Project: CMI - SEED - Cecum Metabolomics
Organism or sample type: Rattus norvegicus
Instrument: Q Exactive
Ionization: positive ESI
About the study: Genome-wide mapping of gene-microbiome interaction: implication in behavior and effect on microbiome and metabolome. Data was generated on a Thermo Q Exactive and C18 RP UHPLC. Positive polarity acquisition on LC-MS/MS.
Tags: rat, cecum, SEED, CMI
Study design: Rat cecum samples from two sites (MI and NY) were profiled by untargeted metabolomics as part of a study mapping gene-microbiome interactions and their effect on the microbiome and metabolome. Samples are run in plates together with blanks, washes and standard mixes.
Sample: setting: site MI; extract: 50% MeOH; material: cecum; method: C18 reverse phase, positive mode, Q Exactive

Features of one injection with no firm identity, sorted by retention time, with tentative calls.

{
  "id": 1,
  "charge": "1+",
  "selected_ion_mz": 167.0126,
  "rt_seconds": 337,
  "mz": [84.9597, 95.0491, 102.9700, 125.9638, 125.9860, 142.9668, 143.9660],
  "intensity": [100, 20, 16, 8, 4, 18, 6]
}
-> Likely inorganic or metal-containing ion. Confidence 0.80.

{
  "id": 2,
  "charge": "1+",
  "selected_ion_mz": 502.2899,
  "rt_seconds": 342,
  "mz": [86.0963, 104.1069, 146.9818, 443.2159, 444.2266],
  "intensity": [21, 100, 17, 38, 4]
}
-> Ion C23H46NNaO7P+, likely [M+Na]+ of C23H46NO7P; structure open. Class: Glycerophospholipids. Confidence 0.98.
Peak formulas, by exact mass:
- 86.0963: C5H12N+
- 104.1069: C5H14NO+
- 146.9818: C2H5NaO4P+
- 443.2159: C20H37NaO7P+ (loss of C3H9N)

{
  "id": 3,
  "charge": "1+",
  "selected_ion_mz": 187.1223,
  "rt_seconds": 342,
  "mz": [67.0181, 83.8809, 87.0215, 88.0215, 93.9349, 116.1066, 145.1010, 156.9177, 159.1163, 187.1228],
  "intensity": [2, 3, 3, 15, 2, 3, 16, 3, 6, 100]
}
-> Best ion formula, uncertain: C12H15N2+. A better scan would help confirm this.

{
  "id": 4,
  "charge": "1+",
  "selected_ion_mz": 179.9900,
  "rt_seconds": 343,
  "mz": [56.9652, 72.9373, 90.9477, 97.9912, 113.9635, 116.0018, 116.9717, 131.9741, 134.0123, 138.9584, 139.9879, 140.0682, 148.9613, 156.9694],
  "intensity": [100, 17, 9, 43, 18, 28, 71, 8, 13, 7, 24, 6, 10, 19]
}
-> Likely inorganic or metal-containing ion. Confidence 0.80.

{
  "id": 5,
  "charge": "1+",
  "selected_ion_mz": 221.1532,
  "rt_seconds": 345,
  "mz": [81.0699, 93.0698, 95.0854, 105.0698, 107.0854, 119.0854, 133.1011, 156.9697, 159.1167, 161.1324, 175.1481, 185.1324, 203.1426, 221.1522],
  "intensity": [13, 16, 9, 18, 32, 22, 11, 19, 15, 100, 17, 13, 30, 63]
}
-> Ion C14H21O2+, likely [M+H]+ of C14H20O2; structure open. Confidence 0.86.
Peak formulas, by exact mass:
- 81.0699: C6H9+ (loss of C8H12O2)
- 93.0698: C7H9+ (loss of C7H12O2)
- 95.0854: C7H11+ (loss of C7H10O2)
- 105.0698: C8H9+ (loss of C6H12O2)
- 107.0854: C8H11+ (loss of C6H10O2)
- 119.0854: C9H11+ (loss of C5H10O2)
- 133.1011: C10H13+ (loss of C4H8O2)
- 159.1167: C12H15+ (loss of C2H6O2)
- 161.1324: C12H17+ (loss of C2H4O2)
- 175.1481: C13H19+ (loss of CH2O2)
- 185.1324: C14H17+ (loss of 2 H2O)
- 203.1426: C14H19O+ (loss of H2O)
- 221.1522: precursor

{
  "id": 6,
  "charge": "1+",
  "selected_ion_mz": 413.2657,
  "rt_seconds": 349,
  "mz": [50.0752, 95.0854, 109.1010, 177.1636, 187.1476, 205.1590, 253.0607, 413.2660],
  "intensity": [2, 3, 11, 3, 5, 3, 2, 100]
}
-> Tentatively 7alpha-hydroxy-3-oxo-5beta-cholan-24-oate, CC(CCC(=O)O)C1CCC2C3C(O)CC4CC(=O)CCC4(C)C3CCC12C or a related isomer (C24H38O4, [M+Na]+). Class: Steroids and steroid derivatives. Another ion of the same compound would help confirm this. Confidence 0.62.
Peak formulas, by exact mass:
- 95.0854: C7H11+
- 109.1010: C8H13+
- 177.1636: C13H21+
- 187.1476: C14H19+
- 205.1590: C14H21O+
- 413.2660: precursor

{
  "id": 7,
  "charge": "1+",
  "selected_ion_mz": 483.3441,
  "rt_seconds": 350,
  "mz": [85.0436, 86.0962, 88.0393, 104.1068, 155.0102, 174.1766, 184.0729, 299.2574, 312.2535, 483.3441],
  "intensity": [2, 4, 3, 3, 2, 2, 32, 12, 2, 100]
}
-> Fragments with one fitting formula: 104.1068 C5H14NO+, 88.0393 C3H6NO2+, 86.0962 C5H12N+. No formula scored well. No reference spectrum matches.

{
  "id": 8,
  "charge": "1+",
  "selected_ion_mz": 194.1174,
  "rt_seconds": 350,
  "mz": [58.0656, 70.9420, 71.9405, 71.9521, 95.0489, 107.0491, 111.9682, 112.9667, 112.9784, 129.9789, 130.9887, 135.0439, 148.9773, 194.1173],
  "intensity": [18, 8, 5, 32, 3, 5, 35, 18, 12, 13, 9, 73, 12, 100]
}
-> Ion C11H16NO2+, likely [M]+ of C11H16NO2; structure open.
